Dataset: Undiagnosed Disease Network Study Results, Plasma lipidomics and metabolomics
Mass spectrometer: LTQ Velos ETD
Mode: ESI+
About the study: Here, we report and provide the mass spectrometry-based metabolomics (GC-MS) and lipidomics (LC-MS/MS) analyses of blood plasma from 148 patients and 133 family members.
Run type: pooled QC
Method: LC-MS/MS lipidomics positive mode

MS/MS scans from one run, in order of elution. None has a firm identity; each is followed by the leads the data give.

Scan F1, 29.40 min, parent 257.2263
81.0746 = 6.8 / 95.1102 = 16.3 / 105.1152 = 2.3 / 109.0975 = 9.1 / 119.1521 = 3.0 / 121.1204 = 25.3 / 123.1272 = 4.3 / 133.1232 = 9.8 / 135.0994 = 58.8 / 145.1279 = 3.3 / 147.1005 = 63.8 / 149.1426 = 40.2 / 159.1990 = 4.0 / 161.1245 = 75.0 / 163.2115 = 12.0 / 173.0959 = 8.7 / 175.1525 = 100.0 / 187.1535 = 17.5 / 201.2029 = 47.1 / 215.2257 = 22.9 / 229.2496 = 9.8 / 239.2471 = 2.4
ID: Composition C19H29+; not identified further. A better scan would help confirm this. Much of the strong signal is not assigned to this ion.

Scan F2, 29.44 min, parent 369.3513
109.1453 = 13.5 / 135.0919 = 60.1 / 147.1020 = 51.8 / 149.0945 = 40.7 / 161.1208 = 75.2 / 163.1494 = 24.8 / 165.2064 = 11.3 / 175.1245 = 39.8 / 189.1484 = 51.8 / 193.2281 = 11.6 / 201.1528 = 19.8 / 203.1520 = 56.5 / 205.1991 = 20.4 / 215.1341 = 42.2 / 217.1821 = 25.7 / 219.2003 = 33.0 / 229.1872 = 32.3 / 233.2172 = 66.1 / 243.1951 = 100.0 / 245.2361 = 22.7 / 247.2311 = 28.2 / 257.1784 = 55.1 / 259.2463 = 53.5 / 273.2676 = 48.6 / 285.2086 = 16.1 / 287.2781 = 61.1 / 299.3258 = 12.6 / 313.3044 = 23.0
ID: Composition C27H45+; not identified further. A better scan would help confirm this. Much of the strong signal is not assigned to this ion.

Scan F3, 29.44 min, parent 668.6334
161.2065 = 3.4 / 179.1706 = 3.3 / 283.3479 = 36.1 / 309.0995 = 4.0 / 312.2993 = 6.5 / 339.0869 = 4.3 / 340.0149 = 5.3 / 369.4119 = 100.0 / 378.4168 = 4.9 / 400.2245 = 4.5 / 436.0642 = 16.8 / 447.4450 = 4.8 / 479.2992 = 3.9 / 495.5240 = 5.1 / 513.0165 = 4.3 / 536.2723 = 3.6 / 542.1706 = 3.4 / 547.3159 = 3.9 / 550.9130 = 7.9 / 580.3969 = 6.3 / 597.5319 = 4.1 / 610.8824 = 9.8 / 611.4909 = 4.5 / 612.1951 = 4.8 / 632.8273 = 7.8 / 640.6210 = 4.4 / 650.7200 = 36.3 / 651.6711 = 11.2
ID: Composition C45H82NO2+; not identified further. A better scan would help confirm this.

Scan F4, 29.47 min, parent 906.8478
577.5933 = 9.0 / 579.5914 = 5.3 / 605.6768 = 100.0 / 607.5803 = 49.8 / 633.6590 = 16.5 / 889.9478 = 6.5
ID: Tentative composition C57H112NO6+. A better scan would help confirm this.

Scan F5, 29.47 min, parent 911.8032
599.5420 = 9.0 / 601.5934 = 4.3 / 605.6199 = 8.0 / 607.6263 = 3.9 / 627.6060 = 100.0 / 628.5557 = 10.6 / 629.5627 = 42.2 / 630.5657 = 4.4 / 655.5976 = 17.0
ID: Likely formula C57H108O6 ([M+Na]+, ion C57H108NaO6+). Likely class: Glycerolipids. A better scan would help confirm this.
Peaks: 655.5976 C42H80NaO3+ | 601.5934 C41H77O2+ | 599.5420 C40H71O3+

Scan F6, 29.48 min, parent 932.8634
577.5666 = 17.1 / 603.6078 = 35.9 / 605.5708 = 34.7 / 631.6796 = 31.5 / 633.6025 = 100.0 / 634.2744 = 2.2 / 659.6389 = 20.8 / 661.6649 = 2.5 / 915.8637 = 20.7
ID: Tentative composition C59H114NO6+. A better scan would help confirm this.

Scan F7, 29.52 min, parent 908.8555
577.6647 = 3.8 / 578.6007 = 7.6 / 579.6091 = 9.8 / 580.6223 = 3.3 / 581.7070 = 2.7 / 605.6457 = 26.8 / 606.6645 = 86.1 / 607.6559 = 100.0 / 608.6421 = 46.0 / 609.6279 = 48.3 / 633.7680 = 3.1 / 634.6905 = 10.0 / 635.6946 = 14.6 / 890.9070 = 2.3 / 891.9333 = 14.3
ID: Tentative composition C57H112NO6+. What was isolated is the M+2 isotope of that ion.

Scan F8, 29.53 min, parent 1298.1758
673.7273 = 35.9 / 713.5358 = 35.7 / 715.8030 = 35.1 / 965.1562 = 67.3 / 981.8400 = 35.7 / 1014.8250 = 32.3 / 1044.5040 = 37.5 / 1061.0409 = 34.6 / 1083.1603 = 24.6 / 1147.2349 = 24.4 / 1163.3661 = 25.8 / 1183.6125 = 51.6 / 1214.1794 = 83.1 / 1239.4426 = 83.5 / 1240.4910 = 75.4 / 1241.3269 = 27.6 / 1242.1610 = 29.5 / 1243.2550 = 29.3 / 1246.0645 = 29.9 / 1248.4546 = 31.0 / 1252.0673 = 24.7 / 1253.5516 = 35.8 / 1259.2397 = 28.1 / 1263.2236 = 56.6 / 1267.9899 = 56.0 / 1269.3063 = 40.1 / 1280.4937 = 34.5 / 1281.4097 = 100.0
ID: Tentative composition C90H153O4+. Another ion of the same compound would help confirm this.

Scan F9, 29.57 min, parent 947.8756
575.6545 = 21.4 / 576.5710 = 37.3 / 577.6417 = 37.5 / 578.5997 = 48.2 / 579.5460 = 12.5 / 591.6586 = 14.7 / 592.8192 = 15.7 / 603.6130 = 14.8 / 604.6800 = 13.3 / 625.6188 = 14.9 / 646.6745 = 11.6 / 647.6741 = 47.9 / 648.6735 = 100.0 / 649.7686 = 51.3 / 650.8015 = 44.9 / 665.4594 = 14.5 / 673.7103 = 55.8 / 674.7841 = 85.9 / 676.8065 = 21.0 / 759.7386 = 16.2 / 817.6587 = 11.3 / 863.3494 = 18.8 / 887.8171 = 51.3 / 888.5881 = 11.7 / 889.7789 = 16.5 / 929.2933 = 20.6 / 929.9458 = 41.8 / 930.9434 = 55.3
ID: Tentative composition C59H115N2O6+. A better scan would help confirm this.

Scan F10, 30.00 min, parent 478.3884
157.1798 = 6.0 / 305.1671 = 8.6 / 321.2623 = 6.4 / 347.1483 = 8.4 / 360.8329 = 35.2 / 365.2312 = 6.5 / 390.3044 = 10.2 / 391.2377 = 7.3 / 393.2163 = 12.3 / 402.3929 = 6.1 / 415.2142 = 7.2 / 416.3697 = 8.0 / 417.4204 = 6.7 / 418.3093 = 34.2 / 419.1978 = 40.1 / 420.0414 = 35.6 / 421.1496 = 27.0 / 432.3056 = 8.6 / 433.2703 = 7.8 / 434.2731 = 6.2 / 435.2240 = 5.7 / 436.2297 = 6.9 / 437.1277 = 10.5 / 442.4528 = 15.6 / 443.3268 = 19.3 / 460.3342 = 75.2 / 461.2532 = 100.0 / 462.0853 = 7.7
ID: Tentative composition C29H52NO4+. A better scan would help confirm this. Much of the strong signal is not assigned to this ion.

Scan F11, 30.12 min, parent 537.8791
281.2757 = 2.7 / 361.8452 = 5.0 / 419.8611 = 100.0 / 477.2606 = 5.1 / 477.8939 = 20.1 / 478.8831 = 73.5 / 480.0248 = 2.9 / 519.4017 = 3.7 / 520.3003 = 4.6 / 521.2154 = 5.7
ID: Likely inorganic or metal-containing ion. A better scan would help confirm this.

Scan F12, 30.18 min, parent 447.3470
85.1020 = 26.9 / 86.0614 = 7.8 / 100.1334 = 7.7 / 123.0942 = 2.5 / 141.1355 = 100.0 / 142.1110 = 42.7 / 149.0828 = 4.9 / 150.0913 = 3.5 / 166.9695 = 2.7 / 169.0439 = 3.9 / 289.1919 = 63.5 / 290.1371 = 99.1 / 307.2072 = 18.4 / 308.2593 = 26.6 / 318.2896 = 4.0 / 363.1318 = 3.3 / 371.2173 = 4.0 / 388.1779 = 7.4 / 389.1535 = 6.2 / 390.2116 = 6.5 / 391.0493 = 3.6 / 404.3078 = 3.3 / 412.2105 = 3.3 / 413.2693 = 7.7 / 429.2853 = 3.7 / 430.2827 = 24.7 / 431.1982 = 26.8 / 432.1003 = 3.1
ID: Tentative composition C28H47O4+. A better scan would help confirm this. Much of the strong signal is not assigned to this ion.

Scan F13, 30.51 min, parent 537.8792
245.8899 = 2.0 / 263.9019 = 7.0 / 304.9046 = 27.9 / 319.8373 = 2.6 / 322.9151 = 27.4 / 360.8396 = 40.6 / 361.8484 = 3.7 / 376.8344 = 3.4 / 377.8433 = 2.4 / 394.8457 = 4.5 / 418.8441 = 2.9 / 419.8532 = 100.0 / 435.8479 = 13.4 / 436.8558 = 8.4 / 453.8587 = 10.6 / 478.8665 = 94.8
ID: Likely inorganic or metal-containing ion.

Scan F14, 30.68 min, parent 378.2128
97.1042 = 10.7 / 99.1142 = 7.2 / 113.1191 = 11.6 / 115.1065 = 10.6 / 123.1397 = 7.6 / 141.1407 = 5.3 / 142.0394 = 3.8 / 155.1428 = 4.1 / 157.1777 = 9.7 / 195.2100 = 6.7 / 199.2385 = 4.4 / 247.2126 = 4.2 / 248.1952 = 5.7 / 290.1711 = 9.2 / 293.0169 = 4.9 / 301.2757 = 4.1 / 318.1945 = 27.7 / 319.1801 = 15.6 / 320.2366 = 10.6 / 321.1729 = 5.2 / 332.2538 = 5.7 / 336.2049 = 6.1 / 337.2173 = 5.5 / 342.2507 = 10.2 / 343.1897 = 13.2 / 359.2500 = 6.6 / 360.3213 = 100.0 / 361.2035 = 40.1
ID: Tentative composition C17H32NO8+. A better scan would help confirm this.

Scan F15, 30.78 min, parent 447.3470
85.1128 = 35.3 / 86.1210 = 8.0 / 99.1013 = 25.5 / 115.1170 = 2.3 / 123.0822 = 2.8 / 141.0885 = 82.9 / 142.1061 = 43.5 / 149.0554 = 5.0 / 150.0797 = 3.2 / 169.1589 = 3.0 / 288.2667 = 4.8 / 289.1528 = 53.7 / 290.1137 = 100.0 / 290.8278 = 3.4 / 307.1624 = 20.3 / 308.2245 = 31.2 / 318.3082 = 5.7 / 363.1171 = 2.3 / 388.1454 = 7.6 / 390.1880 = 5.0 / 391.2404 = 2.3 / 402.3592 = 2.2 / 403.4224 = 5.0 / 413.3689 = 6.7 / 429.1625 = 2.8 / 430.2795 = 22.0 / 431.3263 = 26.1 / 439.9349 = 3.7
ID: Tentative composition C28H47O4+. Much of the strong signal is not assigned to this ion.
